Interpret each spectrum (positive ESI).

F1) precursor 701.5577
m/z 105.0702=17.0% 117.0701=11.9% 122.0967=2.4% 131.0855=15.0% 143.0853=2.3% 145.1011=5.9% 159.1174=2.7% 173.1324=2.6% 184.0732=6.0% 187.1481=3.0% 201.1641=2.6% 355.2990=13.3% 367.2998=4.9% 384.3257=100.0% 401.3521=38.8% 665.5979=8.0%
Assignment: Small ions: 131.0855 C10H11+, 117.0701 C9H9+, 105.0702 C8H9+. It comes off at 13.1 min.

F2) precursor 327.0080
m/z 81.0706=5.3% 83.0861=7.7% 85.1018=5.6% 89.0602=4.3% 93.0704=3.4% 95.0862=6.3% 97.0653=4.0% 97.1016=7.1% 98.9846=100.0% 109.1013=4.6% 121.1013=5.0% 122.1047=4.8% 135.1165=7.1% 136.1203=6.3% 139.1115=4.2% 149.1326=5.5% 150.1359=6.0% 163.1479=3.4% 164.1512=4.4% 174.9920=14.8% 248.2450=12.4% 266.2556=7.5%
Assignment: Likely formula C9H18Cl3O4P ([M+H]+, ion C9H19Cl3O4P+). It comes off at 13.2 min.

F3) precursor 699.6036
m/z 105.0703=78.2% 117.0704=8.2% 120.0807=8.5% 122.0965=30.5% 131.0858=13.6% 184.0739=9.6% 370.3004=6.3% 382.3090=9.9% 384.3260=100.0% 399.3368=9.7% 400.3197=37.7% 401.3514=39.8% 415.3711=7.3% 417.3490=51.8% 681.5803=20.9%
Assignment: Ion formula probably C44H79N2O4+. Confidence 0.64. It comes off at 13.6 min.
Peak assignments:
m/z 417.3490 C26H45N2O2+
m/z 415.3711 C27H47N2O+
m/z 131.0858 C10H11+
m/z 122.0965 C8H12N+
m/z 120.0807 C8H10N+
m/z 117.0704 C9H9+
m/z 105.0703 C8H9+
Structure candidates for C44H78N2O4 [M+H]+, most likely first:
CCCCCCC(O)CC=CCCCCCCCC(=O)NCc1cccc(CNC(=O)CCCCCCCCCCC(O)CCCCCC)c1 (in silico), p=15%
other, p=85%

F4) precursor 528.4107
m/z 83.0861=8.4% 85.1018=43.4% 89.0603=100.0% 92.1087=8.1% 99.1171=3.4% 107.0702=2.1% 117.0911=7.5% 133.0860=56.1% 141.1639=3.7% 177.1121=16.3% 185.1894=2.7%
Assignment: [M+NH4]+ of C26H54O9; a weak lead is CCCCCCCCCCOCCOCCOCCOCCOCCOCCOCCOCCO or something close to it. Class: Organooxygen compounds. Confidence 0.52. It comes off at 14.0 min.
Peak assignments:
m/z 177.1121 C8H17O4+
m/z 133.0860 C6H13O3+
m/z 117.0911 C6H13O2+
m/z 89.0603 C4H9O2+
m/z 85.1018 C6H13+
m/z 83.0861 C6H11+
Structure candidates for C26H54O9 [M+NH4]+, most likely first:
CCCCCCCCCCOCCOCCOCCOCCOCCOCCOCCOCCO, p=47%
CC(C)CCCCCCCOCCOCCOCCOCCOCCOCCOCCOCCO, p=8%
CCCCCC(CCC)COCCOCCOCCOCCOCCOCCOCCOCCO, p=4%
other, p=41%

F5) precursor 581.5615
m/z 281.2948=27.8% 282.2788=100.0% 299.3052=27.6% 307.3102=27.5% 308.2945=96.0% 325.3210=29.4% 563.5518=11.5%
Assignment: Likely formula C36H72N2O3 ([M+H]+, ion C36H73N2O3+). It comes off at 14.0 min.

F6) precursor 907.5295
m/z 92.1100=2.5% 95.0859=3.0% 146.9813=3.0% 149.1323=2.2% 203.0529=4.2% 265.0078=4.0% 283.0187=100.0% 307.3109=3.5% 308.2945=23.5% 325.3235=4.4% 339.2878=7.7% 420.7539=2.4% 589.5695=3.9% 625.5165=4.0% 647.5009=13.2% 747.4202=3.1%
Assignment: The ion is C47H81NaO13P+. It comes off at 14.5 min.

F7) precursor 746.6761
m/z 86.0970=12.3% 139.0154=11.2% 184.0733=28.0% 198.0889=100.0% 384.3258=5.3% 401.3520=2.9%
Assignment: Small ions: 86.0970 C5H12N+. Ranked ion formulas (unconfirmed): C46H88N3O4+ (score 0.29, explains 84%). It comes off at 14.1 min.

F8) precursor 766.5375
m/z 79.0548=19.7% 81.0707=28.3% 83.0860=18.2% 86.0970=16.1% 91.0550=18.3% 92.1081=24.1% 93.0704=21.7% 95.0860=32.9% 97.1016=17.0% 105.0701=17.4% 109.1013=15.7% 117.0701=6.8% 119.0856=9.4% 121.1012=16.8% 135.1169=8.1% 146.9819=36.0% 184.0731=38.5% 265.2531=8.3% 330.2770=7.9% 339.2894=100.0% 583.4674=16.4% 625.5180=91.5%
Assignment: The ion is C43H77NO8P+. Class: Glycerophospholipids. Confidence 1.00. It comes off at 14.5 min.
Peak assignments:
m/z 265.2531 C18H33O+
m/z 184.0731 C5H15NO4P+
m/z 135.1169 C10H15+
m/z 121.1012 C9H13+
m/z 119.0856 C9H11+
m/z 117.0701 C9H9+
m/z 109.1013 C8H13+
m/z 105.0701 C8H9+
m/z 97.1016 C7H13+
m/z 95.0860 C7H11+
m/z 93.0704 C7H9+
m/z 91.0550 C7H7+
m/z 86.0970 C5H12N+
m/z 83.0860 C6H11+
m/z 81.0707 C6H9+
m/z 79.0548 C6H7+

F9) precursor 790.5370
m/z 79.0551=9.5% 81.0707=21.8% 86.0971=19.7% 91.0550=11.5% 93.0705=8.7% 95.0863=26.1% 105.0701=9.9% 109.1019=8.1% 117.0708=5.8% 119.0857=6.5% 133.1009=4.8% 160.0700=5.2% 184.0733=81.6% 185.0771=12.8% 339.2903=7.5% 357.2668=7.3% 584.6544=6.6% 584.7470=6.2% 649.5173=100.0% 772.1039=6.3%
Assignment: The ion is C45H77NO8P+. Class: Glycerophospholipids. Confidence 1.00. It comes off at 14.2 min.
Peak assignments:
m/z 339.2903 C21H39O3+
m/z 184.0733 C5H15NO4P+
m/z 133.1009 C10H13+
m/z 119.0857 C9H11+
m/z 117.0708 C9H9+
m/z 109.1019 C8H13+
m/z 105.0701 C8H9+
m/z 95.0863 C7H11+
m/z 93.0705 C7H9+
m/z 91.0550 C7H7+
m/z 86.0971 C5H12N+
m/z 81.0707 C6H9+
m/z 79.0551 C6H7+

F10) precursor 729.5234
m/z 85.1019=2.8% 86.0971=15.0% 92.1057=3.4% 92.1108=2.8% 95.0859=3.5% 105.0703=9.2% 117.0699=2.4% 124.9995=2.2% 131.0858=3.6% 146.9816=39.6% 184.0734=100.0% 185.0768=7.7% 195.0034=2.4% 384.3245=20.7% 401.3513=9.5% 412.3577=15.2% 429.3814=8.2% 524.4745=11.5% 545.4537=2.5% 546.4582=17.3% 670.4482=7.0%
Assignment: Ion formula probably C38H76NNaO8P+. The selected precursor is its M+1 isotope peak. Confidence 0.72. It comes off at 14.1 min.

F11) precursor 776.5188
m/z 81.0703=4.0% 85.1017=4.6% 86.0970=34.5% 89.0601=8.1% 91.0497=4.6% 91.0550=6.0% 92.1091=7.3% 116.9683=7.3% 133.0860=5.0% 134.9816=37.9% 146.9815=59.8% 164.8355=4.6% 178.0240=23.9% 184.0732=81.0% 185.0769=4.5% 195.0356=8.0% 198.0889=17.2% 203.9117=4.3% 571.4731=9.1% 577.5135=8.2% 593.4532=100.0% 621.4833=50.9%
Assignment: Small ions: 91.0550 C7H7+, 89.0601 C4H9O2+, 86.0970 C5H12N+. It comes off at 14.5 min.

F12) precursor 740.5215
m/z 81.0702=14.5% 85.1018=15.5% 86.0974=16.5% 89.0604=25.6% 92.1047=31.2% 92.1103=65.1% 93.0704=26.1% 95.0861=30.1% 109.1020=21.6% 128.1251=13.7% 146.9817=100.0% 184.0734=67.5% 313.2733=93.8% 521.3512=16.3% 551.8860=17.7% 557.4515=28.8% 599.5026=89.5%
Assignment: The ion is C41H75NO8P+. A better scan would help confirm this. It comes off at 13.3 min.

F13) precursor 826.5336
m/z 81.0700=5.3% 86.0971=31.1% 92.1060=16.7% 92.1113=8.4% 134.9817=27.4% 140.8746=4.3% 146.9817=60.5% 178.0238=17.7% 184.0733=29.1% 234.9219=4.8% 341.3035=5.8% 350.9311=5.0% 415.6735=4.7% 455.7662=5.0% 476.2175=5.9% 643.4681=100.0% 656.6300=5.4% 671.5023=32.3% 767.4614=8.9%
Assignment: Likely formula C46H78NO8P ([M+Na]+, ion C46H78NNaO8P+). Class: Glycerophospholipids. Confidence 0.82. It comes off at 14.1 min.
Peak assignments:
m/z 476.2175 C23H36NNaO6P+
m/z 178.0238 C3H10NNaO4P+
m/z 146.9817 C2H5NaO4P+
m/z 134.9817 CH5NaO4P+
m/z 86.0971 C5H12N+
m/z 81.0700 C6H9+

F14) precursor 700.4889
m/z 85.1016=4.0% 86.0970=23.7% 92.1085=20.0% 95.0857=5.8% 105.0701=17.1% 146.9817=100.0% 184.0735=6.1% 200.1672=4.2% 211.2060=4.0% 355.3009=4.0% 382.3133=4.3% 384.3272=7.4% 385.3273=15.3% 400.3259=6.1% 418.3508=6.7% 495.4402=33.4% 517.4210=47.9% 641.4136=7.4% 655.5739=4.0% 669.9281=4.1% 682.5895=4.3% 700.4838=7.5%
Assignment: Tentatively the lipid PC 28:0 (C36H72NO8P, [M+Na]+). Confidence 0.56. It comes off at 14.6 min.
Peak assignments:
m/z 700.4838 C36H72NNaO8P+ precursor
m/z 495.4402 C29H60NaO4+
m/z 384.3272 C26H42NO+
m/z 355.3009 C25H39O+
m/z 146.9817 C2H5NaO4P+
m/z 105.0701 C8H9+
m/z 95.0857 C7H11+
m/z 86.0970 C5H12N+
m/z 85.1016 C6H13+

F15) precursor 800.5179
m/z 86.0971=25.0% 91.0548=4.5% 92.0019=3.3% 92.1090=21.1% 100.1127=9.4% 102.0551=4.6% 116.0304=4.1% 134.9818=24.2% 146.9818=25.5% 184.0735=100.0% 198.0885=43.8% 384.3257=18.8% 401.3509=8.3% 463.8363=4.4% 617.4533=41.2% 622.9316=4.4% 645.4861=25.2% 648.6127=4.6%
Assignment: Small ions: 100.1127 C6H14N+, 86.0971 C5H12N+. It comes off at 13.9 min.

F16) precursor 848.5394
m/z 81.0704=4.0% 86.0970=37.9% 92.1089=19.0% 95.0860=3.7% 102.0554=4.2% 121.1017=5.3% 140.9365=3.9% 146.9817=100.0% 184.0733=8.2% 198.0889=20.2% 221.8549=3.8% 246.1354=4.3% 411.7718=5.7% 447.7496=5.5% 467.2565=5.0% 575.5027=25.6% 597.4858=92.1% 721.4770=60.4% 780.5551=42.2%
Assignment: Small ions: 121.1017 C9H13+, 86.0970 C5H12N+. It comes off at 13.9 min.

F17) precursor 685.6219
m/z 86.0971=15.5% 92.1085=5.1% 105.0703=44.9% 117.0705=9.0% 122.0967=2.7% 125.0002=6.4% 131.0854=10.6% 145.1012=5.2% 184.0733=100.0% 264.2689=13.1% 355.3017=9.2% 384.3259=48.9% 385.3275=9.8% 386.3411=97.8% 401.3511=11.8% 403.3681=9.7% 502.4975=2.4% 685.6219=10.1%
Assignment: Small ions: 117.0705 C9H9+, 105.0703 C8H9+, 86.0971 C5H12N+. It comes off at 14.6 min.

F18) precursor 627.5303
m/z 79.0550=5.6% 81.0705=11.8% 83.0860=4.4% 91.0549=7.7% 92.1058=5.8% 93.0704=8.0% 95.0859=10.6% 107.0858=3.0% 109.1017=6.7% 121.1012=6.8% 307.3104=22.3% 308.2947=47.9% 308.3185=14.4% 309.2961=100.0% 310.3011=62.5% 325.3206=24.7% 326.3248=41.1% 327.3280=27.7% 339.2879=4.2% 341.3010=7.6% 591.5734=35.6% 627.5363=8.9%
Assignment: Small ions: 121.1012 C9H13+, 109.1017 C8H13+, 95.0859 C7H11+, 93.0704 C7H9+, 91.0549 C7H7+, 81.0705 C6H9+, 79.0550 C6H7+. It comes off at 14.5 min.

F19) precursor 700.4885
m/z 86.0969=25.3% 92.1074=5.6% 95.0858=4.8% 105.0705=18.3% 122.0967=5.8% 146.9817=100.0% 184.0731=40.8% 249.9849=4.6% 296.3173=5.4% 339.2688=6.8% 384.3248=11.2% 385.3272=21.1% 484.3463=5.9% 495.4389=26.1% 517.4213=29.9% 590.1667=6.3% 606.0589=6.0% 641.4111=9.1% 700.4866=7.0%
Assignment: Tentatively the lipid PC 28:0 (C36H72NO8P, [M+Na]+). Confidence 0.56. It comes off at 13.3 min.
Peak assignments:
m/z 700.4866 C36H72NNaO8P+ precursor
m/z 495.4389 C29H60NaO4+
m/z 339.2688 C24H35O+
m/z 146.9817 C2H5NaO4P+
m/z 122.0967 C8H12N+
m/z 105.0705 C8H9+
m/z 95.0858 C7H11+
m/z 86.0969 C5H12N+

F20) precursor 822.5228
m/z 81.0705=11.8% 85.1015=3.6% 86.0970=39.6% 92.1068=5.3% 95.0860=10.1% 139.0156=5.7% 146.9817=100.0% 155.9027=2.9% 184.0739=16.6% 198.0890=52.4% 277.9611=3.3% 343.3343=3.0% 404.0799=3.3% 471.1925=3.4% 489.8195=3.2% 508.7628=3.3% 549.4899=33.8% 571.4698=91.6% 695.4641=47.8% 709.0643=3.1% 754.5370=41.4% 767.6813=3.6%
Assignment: Small ions: 95.0860 C7H11+, 86.0970 C5H12N+, 81.0705 C6H9+. It comes off at 13.2 min.

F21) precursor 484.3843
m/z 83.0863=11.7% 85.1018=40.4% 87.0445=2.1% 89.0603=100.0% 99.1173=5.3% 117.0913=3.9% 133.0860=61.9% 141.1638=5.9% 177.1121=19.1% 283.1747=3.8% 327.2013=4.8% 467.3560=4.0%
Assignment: [M+NH4]+ of C24H50O8; a weak lead is CCCCCCCCCCOCCOCCOCCOCCOCCOCCOCCO or something close to it. Class: Organooxygen compounds. Confidence 0.54. It comes off at 13.6 min.
Peak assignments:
m/z 177.1121 C8H17O4+
m/z 141.1638 C10H21+
m/z 133.0860 C6H13O3+
m/z 99.1173 C7H15+
m/z 89.0603 C4H9O2+
m/z 85.1018 C6H13+
m/z 83.0863 C6H11+
Structure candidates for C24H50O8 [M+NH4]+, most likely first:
CCCCCCCCCCOCCOCCOCCOCCOCCOCCOCCO, p=54%
other, p=46%

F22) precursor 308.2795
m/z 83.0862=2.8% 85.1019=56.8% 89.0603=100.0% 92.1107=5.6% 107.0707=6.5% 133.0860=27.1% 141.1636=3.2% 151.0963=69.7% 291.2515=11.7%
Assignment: [M+NH4]+ of C16H34O4; a weak lead is 2-[2-(2-decoxyethoxy)ethoxy]ethanol, CCCCCCCCCCOCCOCCOCCO or something close to it. Class: Organooxygen compounds. Confidence 0.52. It comes off at 13.3 min.
Peak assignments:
m/z 151.0963 C6H15O4+
m/z 107.0707 C4H11O3+
m/z 85.1019 C6H13+
Structure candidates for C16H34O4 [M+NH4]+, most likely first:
2-[2-(2-decoxyethoxy)ethoxy]ethanol, CCCCCCCCCCOCCOCCOCCO, p=44%
2-[2-[2-(8-methylnonoxy)ethoxy]ethoxy]ethanol, CC(C)CCCCCCCOCCOCCOCCO, p=11%
other, p=45%

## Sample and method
Organism: Homo sapiens
Instrument: Exactive (Thermo Scientific)
Study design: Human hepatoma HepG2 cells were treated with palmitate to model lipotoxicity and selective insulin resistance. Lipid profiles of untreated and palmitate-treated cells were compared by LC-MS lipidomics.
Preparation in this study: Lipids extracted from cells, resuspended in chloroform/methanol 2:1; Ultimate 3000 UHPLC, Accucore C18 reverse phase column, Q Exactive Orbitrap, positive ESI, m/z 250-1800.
Extract: chloroform/methanol
Strain: HepG2
Material: hepatoma cells
Treatment: untreated control
Study: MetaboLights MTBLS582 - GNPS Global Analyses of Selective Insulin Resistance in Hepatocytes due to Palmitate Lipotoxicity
